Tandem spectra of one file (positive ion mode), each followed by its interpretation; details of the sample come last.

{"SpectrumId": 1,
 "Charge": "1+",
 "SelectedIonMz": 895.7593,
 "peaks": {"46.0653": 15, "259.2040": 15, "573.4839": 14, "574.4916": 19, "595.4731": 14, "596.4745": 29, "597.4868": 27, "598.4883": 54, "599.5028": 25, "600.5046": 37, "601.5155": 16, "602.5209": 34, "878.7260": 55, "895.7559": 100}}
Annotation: Small ions: 46.0653 C2H8N+.

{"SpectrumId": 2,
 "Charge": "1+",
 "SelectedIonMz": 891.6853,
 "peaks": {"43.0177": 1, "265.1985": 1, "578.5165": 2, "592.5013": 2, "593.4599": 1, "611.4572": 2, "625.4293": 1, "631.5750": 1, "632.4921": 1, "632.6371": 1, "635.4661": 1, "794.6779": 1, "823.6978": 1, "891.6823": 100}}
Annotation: The ion is C55H96KO6+. This ion alone may not settle the call.

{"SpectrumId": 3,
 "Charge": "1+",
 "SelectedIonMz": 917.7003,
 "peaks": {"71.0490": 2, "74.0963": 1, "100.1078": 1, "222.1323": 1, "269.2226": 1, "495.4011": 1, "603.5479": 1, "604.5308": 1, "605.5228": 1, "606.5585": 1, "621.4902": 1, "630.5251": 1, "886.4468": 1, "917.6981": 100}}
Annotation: The ion is C57H98KO6+. This ion alone may not settle the call.

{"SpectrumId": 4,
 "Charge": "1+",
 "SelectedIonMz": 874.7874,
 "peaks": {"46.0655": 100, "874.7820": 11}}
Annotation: Best ion formula, uncertain: C55H104NO6+. Class: Glycerolipids.

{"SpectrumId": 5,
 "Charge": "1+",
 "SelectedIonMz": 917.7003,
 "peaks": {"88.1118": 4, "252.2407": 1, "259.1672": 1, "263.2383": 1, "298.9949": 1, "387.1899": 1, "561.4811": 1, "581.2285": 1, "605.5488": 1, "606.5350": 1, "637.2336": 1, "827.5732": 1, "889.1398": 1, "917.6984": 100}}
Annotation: Small ions: 88.1118 C5H14N+.

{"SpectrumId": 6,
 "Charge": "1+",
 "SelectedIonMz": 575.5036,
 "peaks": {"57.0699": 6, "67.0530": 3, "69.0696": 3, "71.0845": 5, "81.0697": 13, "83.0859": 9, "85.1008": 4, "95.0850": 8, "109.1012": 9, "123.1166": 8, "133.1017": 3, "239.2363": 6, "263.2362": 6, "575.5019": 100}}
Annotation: Likely formula C37H68O5 ([M+H-H2O]+, ion C37H67O4+). Class: Glycerolipids.
Assigned peaks: 57.0699 C4H9+; 69.0696 C5H9+; 71.0845 C5H11+; 81.0697 C6H9+; 83.0859 C6H11+; 85.1008 C6H13+; 95.0850 C7H11+; 109.1012 C8H13+; 123.1166 C9H15+; 133.1017 C10H13+; 239.2363 C16H31O+; 263.2362 C18H31O+; 575.5019 precursor

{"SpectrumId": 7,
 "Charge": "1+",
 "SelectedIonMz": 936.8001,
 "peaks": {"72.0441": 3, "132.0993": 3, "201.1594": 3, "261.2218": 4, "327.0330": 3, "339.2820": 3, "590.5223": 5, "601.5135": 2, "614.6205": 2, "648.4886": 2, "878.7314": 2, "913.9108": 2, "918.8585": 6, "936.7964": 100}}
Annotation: Small ions: 72.0441 C3H6NO+.

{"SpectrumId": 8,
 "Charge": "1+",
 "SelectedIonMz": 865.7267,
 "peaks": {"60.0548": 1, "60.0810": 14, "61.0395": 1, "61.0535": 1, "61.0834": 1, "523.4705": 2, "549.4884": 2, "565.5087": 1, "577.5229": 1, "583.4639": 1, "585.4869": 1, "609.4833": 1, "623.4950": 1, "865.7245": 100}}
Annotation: The ion is C54H98NaO6+. This ion alone may not settle the call.

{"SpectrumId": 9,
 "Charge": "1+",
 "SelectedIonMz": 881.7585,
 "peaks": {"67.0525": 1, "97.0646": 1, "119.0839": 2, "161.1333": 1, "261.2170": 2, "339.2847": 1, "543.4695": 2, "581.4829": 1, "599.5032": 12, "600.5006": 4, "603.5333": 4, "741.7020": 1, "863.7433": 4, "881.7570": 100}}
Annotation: Best ion formula, uncertain: C57H101O6+.

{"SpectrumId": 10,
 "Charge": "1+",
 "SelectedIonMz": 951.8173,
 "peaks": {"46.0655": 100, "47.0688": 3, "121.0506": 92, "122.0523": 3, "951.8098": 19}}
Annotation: Small ions: 121.0506 C5H5N4+, 46.0655 C2H8N+.

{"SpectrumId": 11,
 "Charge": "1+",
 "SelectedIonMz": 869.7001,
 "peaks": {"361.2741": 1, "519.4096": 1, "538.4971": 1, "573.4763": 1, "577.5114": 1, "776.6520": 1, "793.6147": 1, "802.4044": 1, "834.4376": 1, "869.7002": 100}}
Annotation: The ion is C53H98KO6+. This ion alone may not settle the call.

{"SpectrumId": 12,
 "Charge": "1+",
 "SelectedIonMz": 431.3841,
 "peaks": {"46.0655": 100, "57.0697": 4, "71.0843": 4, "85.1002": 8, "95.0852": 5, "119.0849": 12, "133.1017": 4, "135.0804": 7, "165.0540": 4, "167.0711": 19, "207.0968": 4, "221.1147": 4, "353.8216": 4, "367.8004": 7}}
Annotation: Small ions: 135.0804 C9H11O+, 119.0849 C9H11+, 46.0655 C2H8N+. Formula candidates: C24H51N2O4+ (score 0.37, explains 46%).

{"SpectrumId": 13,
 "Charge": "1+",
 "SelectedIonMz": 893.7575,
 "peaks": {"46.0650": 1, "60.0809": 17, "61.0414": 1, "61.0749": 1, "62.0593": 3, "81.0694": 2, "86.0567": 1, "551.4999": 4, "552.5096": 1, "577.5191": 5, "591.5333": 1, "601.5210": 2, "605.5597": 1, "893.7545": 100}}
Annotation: Small ions: 81.0694 C6H9+, 62.0593 C2H8NO+, 60.0809 C3H10N+, 46.0650 C2H8N+.

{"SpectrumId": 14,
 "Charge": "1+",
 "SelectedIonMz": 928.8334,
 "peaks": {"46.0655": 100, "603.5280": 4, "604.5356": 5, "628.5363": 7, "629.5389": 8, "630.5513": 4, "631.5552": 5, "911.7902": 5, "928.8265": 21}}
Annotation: Best ion formula, uncertain: C59H110NO6+. Class: Glycerolipids.

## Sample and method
Source: Homo sapiens
MS platform: 6545 Q-TOF LC/MS
Dose: 50 uL injection
Dataset: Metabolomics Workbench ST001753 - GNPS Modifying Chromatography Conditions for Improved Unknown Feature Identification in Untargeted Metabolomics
Tags: GNPS
